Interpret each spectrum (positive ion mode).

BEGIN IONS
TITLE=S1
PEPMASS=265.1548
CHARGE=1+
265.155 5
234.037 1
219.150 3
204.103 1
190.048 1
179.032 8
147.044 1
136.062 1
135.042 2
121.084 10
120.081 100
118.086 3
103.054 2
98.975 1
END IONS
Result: Likely Phenylalanylvaline, CC(C)C(NC(=O)C(N)Cc1ccccc1)C(=O)O or a close isomer (C14H20N2O3, [M+H]+). Likely class: Carboxylic acids and derivatives. Retention time: 1.5 min.
Peaks:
m/z 120.081 C8H10N+ (C6H11NO3 lost)
m/z 265.155 precursor
Possible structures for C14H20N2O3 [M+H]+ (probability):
Phenylalanylvaline, CC(C)C(NC(=O)C(N)Cc1ccccc1)C(=O)O (80%)
none of these (20%)

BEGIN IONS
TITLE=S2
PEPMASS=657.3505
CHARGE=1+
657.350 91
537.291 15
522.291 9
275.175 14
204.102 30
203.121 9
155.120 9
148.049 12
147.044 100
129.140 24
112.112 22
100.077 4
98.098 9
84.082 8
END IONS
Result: Tentative composition C34H49N4O9+. Retention time: 1.5 min.
Peaks:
m/z 84.082 C5H10N+
m/z 112.112 C7H14N+
m/z 147.044 C9H7O2+
m/z 204.102 C12H14NO2+
m/z 275.175 C16H23N2O2+
m/z 537.291 C26H41N4O8+ (C8H8O lost)
m/z 657.350 precursor
Possible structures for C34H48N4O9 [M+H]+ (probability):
O=C1CC(c2ccc(O)cc2)NCCCNCCCCN(C(=O)C=Cc2ccc(OC3OC(CO)C(O)C(O)C3O)cc2)CCCN1 (in silico) (11%)
O=C1CC(c2ccc(OC3OC(CO)C(O)C(O)C3O)cc2)NCCCNCCCCN(C(=O)C=Cc2ccc(O)cc2)CCCN1 (in silico) (3%)
none of these (86%)

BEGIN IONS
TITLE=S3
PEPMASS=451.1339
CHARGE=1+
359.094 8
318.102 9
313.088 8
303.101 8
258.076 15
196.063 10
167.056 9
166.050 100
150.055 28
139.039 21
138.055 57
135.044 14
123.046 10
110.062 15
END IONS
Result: Ion C20H23N2O10+, likely [2M+H]+ of C10H11NO5; structure open. Another ion of the same compound would help confirm this. Retention time: 1.5 min.
Peaks:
m/z 135.044 C8H7O2+
m/z 138.055 C7H8NO2+
m/z 139.039 C7H7O3+
m/z 150.055 C8H8NO2+
m/z 166.050 C8H8NO3+
m/z 196.063 C12H8N2O+•
m/z 258.076 C14H12NO4+ (C6H11NO6 lost)
m/z 313.088 C9H17N2O10+ (C11H6 lost)

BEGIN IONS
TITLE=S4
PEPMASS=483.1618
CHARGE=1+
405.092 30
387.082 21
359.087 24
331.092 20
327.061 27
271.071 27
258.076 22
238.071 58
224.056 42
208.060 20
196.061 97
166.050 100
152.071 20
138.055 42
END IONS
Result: Low-mass fragments fit 152.071 C8H10NO2+, 138.055 C7H8NO2+. Formula candidates: C22H31N2O6S2+ (100% of fragment height). Retention time: 1.6 min.

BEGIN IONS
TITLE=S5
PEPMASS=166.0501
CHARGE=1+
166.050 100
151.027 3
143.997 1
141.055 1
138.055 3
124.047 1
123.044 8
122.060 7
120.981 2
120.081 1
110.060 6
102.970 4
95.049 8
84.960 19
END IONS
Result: Ion formula C8H8NO3+; adduct and structure open. May be an in-source fragment. Retention time: 1.6 min.
Peaks:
m/z 95.049 C6H7O+ (C2HNO2 lost)
m/z 110.060 C6H8NO+ (C2O2 lost)
m/z 122.060 C7H8NO+ (CO2 lost)
m/z 123.044 C7H7O2+ (HNCO lost)
m/z 138.055 C7H8NO2+ (CO lost)
m/z 151.027 C7H5NO3+•
m/z 166.050 precursor

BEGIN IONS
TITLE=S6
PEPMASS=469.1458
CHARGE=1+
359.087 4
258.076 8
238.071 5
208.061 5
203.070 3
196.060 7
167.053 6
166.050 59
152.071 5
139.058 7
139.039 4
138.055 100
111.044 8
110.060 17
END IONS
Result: Likely metal adduct ion. Retention time: 1.6 min.

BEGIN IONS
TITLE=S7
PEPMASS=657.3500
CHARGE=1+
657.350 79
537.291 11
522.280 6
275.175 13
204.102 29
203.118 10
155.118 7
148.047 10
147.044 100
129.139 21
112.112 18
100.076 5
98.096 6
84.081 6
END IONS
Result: Tentative composition C34H49N4O9+. Retention time: 1.6 min.
Peaks:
m/z 84.081 C5H10N+
m/z 98.096 C6H12N+
m/z 100.076 C5H10NO+
m/z 112.112 C7H14N+
m/z 129.139 C7H17N2+
m/z 147.044 C9H7O2+
m/z 155.118 C8H15N2O+
m/z 203.118 C12H15N2O+
m/z 204.102 C12H14NO2+
m/z 275.175 C16H23N2O2+
m/z 522.280 C26H40N3O8+ (C8H9NO lost)
m/z 537.291 C26H41N4O8+ (C8H8O lost)
m/z 657.350 precursor
Possible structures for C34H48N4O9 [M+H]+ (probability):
O=C1CC(c2ccc(O)cc2)NCCCNCCCCN(C(=O)C=Cc2ccc(OC3OC(CO)C(O)C(O)C3O)cc2)CCCN1 (in silico) (11%)
O=C1CC(c2ccc(OC3OC(CO)C(O)C(O)C3O)cc2)NCCCNCCCCN(C(=O)C=Cc2ccc(O)cc2)CCCN1 (in silico) (3%)
none of these (86%)

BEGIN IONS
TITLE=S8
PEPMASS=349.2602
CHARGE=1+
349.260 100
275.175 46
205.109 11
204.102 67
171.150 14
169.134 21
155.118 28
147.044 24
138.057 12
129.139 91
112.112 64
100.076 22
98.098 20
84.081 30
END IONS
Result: Tentative composition C19H33N4O2+. Retention time: 1.6 min.
Peaks:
m/z 84.081 C5H10N+
m/z 100.076 C5H10NO+
m/z 112.112 C7H14N+
m/z 129.139 C7H17N2+
m/z 147.044 C9H7O2+
m/z 155.118 C8H15N2O+ (C11H18N2O lost)
m/z 169.134 C9H17N2O+ (C10H16N2O lost)
m/z 171.150 C9H19N2O+ (C10H14N2O lost)
m/z 204.102 C12H14NO2+ (C7H19N3 lost)
m/z 205.109 C10H13N4O+ (C9H20O lost)
m/z 275.175 C16H23N2O2+ (C3H10N2 lost)
m/z 349.260 precursor
Possible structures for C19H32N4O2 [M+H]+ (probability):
8-(4-hydroxyphenyl)-1,5,9,13-tetrazacycloheptadecan-6-one, OC1=NCCCNCCCCNCCCNC(c2ccc(O)cc2)C1 (in silico) (9%)
8-(3-hydroxyphenyl)-1,5,9,13-tetrazacycloheptadecan-6-one, O=C1CC(c2cccc(O)c2)NCCCNCCCCNCCCN1 (4%)
NCCCNCCCCNCCCNC(=O)C=Cc1ccc(O)cc1 (in silico) (3%)
none of these (84%)

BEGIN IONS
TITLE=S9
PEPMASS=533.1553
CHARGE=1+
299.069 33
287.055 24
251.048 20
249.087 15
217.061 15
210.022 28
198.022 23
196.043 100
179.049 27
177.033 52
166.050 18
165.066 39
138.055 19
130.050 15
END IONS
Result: Ion C20H29N4O11S+, likely [M+H]+ of C20H28N4O11S; structure open. Likely class: Carboxylic acids and derivatives. Retention time: 1.6 min.
Peaks:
m/z 130.050 C5H8NO3+
m/z 138.055 C7H8NO2+
m/z 165.066 C8H9N2O2+
m/z 166.050 C8H8NO3+
m/z 196.043 C9H10NO2S+
m/z 198.022 C8H8NO3S+
m/z 210.022 C9H8NO3S+
m/z 249.087 C12H13N2O4+
m/z 299.069 C12H15N2O5S+

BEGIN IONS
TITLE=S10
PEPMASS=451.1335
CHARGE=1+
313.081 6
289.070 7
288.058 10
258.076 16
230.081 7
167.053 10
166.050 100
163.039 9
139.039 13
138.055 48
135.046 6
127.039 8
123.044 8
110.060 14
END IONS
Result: [2M+H]+ of C10H11NO5; best candidate, uncertain: HDMBOA, COc1ccc2c(c1)OC(O)C(=O)N2OC. Another ion of the same compound would help confirm this. Retention time: 1.6 min.
Peaks:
m/z 110.060 C6H8NO+
m/z 123.044 C7H7O2+
m/z 127.039 C6H7O3+
m/z 138.055 C7H8NO2+
m/z 139.039 C7H7O3+
m/z 163.039 C9H7O3+
m/z 166.050 C8H8NO3+
m/z 230.081 C13H12NO3+
m/z 258.076 C14H12NO4+ (C6H11NO6 lost)
m/z 288.058 C10H12N2O8+•
m/z 289.070 C15H13O6+ (C5H10N2O4 lost)
m/z 313.081 C16H13N2O5+ (C4H10O5 lost)

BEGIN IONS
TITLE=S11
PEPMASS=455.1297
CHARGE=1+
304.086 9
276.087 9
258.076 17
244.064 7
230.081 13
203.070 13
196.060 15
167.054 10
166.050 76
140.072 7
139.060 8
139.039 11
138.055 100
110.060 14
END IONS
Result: Low-mass fragments fit 139.039 C7H7O3+, 138.055 C7H8NO2+, 110.060 C6H8NO+. Retention time: 1.6 min.

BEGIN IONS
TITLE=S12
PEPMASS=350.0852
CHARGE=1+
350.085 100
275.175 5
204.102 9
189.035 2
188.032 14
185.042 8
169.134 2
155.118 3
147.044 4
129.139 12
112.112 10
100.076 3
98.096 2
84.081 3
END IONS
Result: Tentative composition C14H17NNaO8+. Retention time: 1.6 min.
Peaks:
m/z 84.081 C5H10N+
m/z 98.096 C6H12N+
m/z 100.076 C5H10NO+
m/z 112.112 C7H14N+
m/z 147.044 C9H7O2+
m/z 185.042 C6H10NaO5+ (C8H7NO3 lost)
m/z 188.032 C8H7NNaO3+ (C6H10O5 lost)
m/z 204.102 C12H14NO2+ (C2H3NaO6 lost)
m/z 350.085 precursor
Possible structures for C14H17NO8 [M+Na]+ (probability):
HBOA + O-Hex, O=C1Nc2ccccc2OC1OC1OC(CO)C(O)C(O)C1O (19%)
O=C1Oc2ccccc2NC1OC1OC(CO)C(O)C(O)C1O (6%)
none of these (75%)

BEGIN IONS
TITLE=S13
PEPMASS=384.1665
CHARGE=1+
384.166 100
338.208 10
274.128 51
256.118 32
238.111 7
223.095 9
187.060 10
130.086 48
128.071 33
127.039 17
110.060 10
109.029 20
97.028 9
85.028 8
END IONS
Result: Tentative composition C18H26NO8+. Retention time: 1.6 min.
Peaks:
m/z 85.028 C4H5O2+
m/z 97.028 C5H5O2+
m/z 109.029 C6H5O2+
m/z 110.060 C6H8NO+
m/z 127.039 C6H7O3+
m/z 128.071 C6H10NO2+
m/z 130.086 C6H12NO2+
m/z 187.060 C8H11O5+ (C10H15NO3 lost)
m/z 256.118 C12H18NO5+ (C6H8O3 lost)
m/z 274.128 C12H20NO6+ (C6H6O2 lost)
m/z 384.166 precursor

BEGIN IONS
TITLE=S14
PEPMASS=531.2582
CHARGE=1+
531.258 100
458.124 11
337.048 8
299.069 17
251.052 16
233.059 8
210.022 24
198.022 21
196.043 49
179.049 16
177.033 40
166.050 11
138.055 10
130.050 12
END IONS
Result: Ion C28H36N4NaO5+, likely [M+Na]+ of C28H36N4O5; structure open. Another ion of the same compound would help confirm this. Retention time: 1.6 min.
Peaks:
m/z 130.050 C5H8NO3+
m/z 138.055 C7H8NO2+
m/z 166.050 C8H8NO3+
m/z 179.049 C13H7O+
m/z 233.059 C16H9O2+
m/z 251.052 C8H10N3NaO5+•
m/z 299.069 C18H12NaO3+
m/z 531.258 precursor

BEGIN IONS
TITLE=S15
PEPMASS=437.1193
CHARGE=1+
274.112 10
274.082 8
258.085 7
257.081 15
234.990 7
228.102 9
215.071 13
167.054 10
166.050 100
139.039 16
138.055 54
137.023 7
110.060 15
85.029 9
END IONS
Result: Low-mass fragments fit 139.039 C7H7O3+, 138.055 C7H8NO2+, 110.060 C6H8NO+, 85.029 C4H5O2+. Retention time: 1.7 min.

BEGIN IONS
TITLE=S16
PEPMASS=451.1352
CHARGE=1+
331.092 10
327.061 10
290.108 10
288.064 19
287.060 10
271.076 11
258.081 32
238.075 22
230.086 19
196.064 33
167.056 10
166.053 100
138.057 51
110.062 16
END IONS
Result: Ion C20H23N2O10+, likely [2M+H]+ of C10H11NO5; structure open. Another ion of the same compound would help confirm this. Retention time: 1.7 min.
Peaks:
m/z 166.053 C11H6N2+•
m/z 196.064 C12H8N2O+•
m/z 288.064 C15H12O6+•
m/z 331.092 C16H15N2O6+ (C4H8O4 lost)

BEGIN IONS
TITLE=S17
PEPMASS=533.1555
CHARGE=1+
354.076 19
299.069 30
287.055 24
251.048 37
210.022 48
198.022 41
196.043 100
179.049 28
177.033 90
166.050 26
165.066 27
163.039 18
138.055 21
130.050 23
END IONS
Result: Ion C20H29N4O11S+, likely [M+H]+ of C20H28N4O11S; structure open. Likely class: Carboxylic acids and derivatives. Retention time: 1.7 min.
Peaks:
m/z 130.050 C5H8NO3+
m/z 138.055 C7H8NO2+
m/z 163.039 C9H7O3+
m/z 165.066 C8H9N2O2+
m/z 166.050 C8H8NO3+
m/z 196.043 C9H10NO2S+
m/z 198.022 C8H8NO3S+
m/z 210.022 C9H8NO3S+
m/z 299.069 C12H15N2O5S+
m/z 354.076 C14H16N3O6S+ (C6H13NO5 lost)

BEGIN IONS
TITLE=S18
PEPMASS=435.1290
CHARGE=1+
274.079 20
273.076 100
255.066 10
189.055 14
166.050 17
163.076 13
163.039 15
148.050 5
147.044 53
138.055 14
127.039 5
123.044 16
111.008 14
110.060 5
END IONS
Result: Ion C21H23O10+, likely [M+H]+ of C21H22O10; structure open. Retention time: 1.8 min.
Peaks:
m/z 111.008 C5H3O3+
m/z 123.044 C7H7O2+
m/z 127.039 C6H7O3+
m/z 147.044 C9H7O2+
m/z 163.039 C9H7O3+
m/z 163.076 C10H11O2+
m/z 189.055 C11H9O3+
m/z 255.066 C15H11O4+ (C6H12O6 lost)
m/z 273.076 C15H13O5+ (C6H10O5 lost)

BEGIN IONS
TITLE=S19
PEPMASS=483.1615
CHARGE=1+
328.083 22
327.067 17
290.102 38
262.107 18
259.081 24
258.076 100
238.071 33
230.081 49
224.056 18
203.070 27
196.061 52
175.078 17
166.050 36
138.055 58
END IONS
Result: Tentative composition C21H27N2O11+. Retention time: 1.8 min.
Peaks:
m/z 138.055 C7H8NO2+
m/z 166.050 C8H8NO3+
m/z 196.061 C9H10NO4+
m/z 203.070 C12H11O3+
m/z 224.056 C10H10NO5+
m/z 230.081 C13H12NO3+
m/z 238.071 C11H12NO5+
m/z 258.076 C14H12NO4+
m/z 262.107 C14H16NO4+
m/z 290.102 C15H16NO5+ (C6H11NO6 lost)
m/z 327.067 C9H15N2O11+ (C12H12 lost)

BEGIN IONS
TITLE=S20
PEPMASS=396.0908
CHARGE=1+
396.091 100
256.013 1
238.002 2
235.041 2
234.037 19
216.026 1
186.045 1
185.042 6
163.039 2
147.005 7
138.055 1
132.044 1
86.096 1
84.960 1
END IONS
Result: Likely DIMBOA + O-Hex, COc1ccc2c(c1)OC(OC1OC(CO)C(O)C(O)C1O)C(=O)N2O or a close isomer (C15H19NO10, [M+Na]+). Retention time: 1.8 min.
Peaks:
m/z 138.055 C7H8NO2+
m/z 147.005 C6H4NaO3+
m/z 163.039 C9H7O3+
m/z 185.042 C6H10NaO5+
m/z 216.026 C9H7NNaO4+ (C6H12O6 lost)
m/z 234.037 C9H9NNaO5+ (C6H10O5 lost)
m/z 396.091 precursor
Possible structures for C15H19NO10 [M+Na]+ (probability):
DIMBOA + O-Hex, COc1ccc2c(c1)OC(OC1OC(CO)C(O)C(O)C1O)C(=O)N2O (71%)
none of these (29%)

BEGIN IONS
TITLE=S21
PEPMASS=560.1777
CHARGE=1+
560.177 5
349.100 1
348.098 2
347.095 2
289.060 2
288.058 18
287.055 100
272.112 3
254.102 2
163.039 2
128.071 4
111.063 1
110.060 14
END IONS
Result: Low-mass fragments fit 110.060 C6H8NO+. Formula candidates: C27H30NO12+ (92% of fragment height). Retention time: 1.8 min.

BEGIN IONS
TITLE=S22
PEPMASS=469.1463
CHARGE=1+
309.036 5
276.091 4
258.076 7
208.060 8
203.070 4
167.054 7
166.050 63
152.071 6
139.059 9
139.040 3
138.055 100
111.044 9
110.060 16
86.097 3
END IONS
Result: Likely metal adduct ion. Retention time: 1.8 min.

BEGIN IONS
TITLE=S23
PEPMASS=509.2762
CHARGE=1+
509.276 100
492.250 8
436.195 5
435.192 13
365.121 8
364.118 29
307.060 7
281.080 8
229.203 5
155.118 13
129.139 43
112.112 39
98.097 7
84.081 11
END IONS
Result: Ion C28H37N4O5+, likely [M+H]+ of C28H36N4O5; structure open. Retention time: 1.8 min.
Peaks:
m/z 84.081 C5H10N+
m/z 98.097 C6H12N+
m/z 112.112 C7H14N+
m/z 129.139 C7H17N2+
m/z 155.118 C8H15N2O+
m/z 229.203 C11H25N4O+
m/z 281.080 C17H13O4+
m/z 307.060 C18H11O5+
m/z 364.118 C21H18NO5+ (C7H19N3 lost)
m/z 435.192 C25H27N2O5+ (C3H10N2 lost)
m/z 492.250 C28H34N3O5+ (NH3 lost)
m/z 509.276 precursor

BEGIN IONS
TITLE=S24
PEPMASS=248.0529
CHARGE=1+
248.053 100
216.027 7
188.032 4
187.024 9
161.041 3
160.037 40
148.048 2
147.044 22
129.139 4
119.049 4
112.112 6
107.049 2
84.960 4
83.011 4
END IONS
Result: Ion C10H11NNaO5+, likely [M+Na]+ of C10H11NO5; structure open. Another ion of the same compound would help confirm this. Retention time: 1.9 min.
Peaks:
m/z 83.011 C2H4NaO2+ (C8H7NO3 lost)
m/z 107.049 C7H7O+ (C3H4NNaO4 lost)
m/z 119.049 C8H7O+ (C2H4NNaO4 lost)
m/z 147.044 C9H7O2+ (CH4NNaO3 lost)
m/z 160.037 C7H7NNaO2+ (C3H4O3 lost)
m/z 187.024 C8H6NNaO3+•
m/z 188.032 C8H7NNaO3+ (C2H4O2 lost)
m/z 216.027 C9H7NNaO4+ (CH4O lost)
m/z 248.053 precursor

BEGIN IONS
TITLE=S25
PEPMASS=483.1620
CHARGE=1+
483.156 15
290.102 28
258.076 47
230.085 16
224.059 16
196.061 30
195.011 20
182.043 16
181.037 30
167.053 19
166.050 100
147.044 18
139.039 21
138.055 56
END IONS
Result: Reads as calcium adduct ion (CaC15H31N4O11+). Retention time: 1.9 min.

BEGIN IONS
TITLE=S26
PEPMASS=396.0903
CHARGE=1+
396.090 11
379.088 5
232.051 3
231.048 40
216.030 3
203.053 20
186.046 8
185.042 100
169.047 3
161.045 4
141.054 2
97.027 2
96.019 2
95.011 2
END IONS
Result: Likely DIMBOA + O-Hex, COc1ccc2c(c1)OC(OC1OC(CO)C(O)C(O)C1O)C(=O)N2O or a close isomer (C15H19NO10, [M+Na]+). Retention time: 2.0 min.
Peaks:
m/z 185.042 C6H10NaO5+
m/z 203.053 C6H12NaO6+ (C9H7NO4 lost)
m/z 231.048 C7H12NaO7+ (C8H7NO3 lost)
m/z 396.090 precursor
Possible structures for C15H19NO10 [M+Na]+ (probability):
DIMBOA + O-Hex, COc1ccc2c(c1)OC(OC1OC(CO)C(O)C(O)C1O)C(=O)N2O (86%)
none of these (14%)

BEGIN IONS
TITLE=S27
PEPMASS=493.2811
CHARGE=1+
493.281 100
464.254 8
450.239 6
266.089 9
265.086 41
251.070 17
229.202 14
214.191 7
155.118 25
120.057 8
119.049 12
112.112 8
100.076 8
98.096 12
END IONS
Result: [M+H]+ of C28H36N4O4; a weak lead is O=C1C2c3cc(ccc3OC2c2ccc(O)cc2)C2CC(O)=NCCCN1CCCCNCCCN2 or something close to it. Likely class: 2-arylbenzofuran flavonoids. Retention time: 2.1 min.
Peaks:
m/z 98.096 C6H12N+
m/z 100.076 C5H10NO+
m/z 112.112 C7H14N+
m/z 119.049 C8H7O+
m/z 120.057 C8H8O+•
m/z 155.118 C8H15N2O+
m/z 214.191 C11H24N3O+
m/z 229.202 C11H25N4O+
m/z 251.070 C16H11O3+
m/z 265.086 C17H13O3+
m/z 450.239 C26H32N3O4+ (C2H5N lost)
m/z 464.254 C27H34N3O4+ (CH3N lost)
m/z 493.281 precursor
Possible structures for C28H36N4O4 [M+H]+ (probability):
O=C1C2c3cc(ccc3OC2c2ccc(O)cc2)C2CC(O)=NCCCN1CCCCNCCCN2 (35%)
O=C1CC2NCCCNCCCCN(CCCN1)C(=O)C=Cc1ccc(O)c(c1)Oc1ccc2cc1 (12%)
O=C1CC2NCCCNCCCCN(CCCN1)C(=O)C1c3c(cccc32)OC1c1ccc(O)cc1 (11%)
O=C1CC2NCCCCNCCCN(CCCN1)C(=O)C1c3cc2ccc3OC1c1ccc(O)cc1 (6%)
none of these (36%)

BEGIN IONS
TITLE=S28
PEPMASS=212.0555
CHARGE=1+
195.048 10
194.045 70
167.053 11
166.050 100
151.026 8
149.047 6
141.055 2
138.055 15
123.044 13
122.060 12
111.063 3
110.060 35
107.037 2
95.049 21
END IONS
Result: Likely DIMBOA, COc1ccc2c(c1)OC(O)C(=O)N2O (C9H9NO5, [M+H]+). Likely class: Benzoxazines. Retention time: 2.1 min.
Peaks:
m/z 95.049 C6H7O+ (C3H3NO4 lost)
m/z 110.060 C6H8NO+ (C3H2O4 lost)
m/z 122.060 C7H8NO+ (C2H2O4 lost)
m/z 123.044 C7H7O2+ (C2H3NO3 lost)
m/z 138.055 C7H8NO2+ (C2H2O3 lost)
m/z 166.050 C8H8NO3+ (CH2O2 lost)
m/z 194.045 C9H8NO4+ (H2O lost)
Possible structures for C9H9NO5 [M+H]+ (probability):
DIMBOA, COc1ccc2c(c1)OC(O)C(=O)N2O (80%)
none of these (20%)

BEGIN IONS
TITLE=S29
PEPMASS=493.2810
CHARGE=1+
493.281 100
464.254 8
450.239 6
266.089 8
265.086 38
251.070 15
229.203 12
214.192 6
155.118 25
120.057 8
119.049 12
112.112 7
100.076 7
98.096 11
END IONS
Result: [M+H]+ of C28H36N4O4; a weak lead is O=C1C2c3cc(ccc3OC2c2ccc(O)cc2)C2CC(O)=NCCCN1CCCCNCCCN2 or something close to it. Likely class: 2-arylbenzofuran flavonoids. Retention time: 2.2 min.
Peaks:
m/z 98.096 C6H12N+
m/z 100.076 C5H10NO+
m/z 112.112 C7H14N+
m/z 119.049 C8H7O+
m/z 120.057 C8H8O+•
m/z 155.118 C8H15N2O+
m/z 214.192 C11H24N3O+
m/z 229.203 C11H25N4O+
m/z 251.070 C16H11O3+
m/z 265.086 C17H13O3+
m/z 450.239 C26H32N3O4+ (C2H5N lost)
m/z 464.254 C27H34N3O4+ (CH3N lost)
m/z 493.281 precursor
Possible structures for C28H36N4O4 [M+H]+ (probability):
O=C1C2c3cc(ccc3OC2c2ccc(O)cc2)C2CC(O)=NCCCN1CCCCNCCCN2 (35%)
O=C1CC2NCCCNCCCCN(CCCN1)C(=O)C=Cc1ccc(O)c(c1)Oc1ccc2cc1 (12%)
O=C1CC2NCCCNCCCCN(CCCN1)C(=O)C1c3c(cccc32)OC1c1ccc(O)cc1 (11%)
O=C1CC2NCCCCNCCCN(CCCN1)C(=O)C1c3cc2ccc3OC1c1ccc(O)cc1 (6%)
none of these (36%)

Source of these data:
Organism or sample type: Zea mays with Bacillus subtilis
Instrument: Q-Exactive
Preparation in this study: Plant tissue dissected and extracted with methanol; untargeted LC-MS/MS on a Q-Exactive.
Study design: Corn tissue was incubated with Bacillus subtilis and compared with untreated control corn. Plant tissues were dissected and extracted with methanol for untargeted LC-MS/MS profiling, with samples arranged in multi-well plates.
Extract: methanol
Material: corn plant tissue
Treatment: Bacillus subtilis inoculation
Study: Corn-Bacillus Interaction V
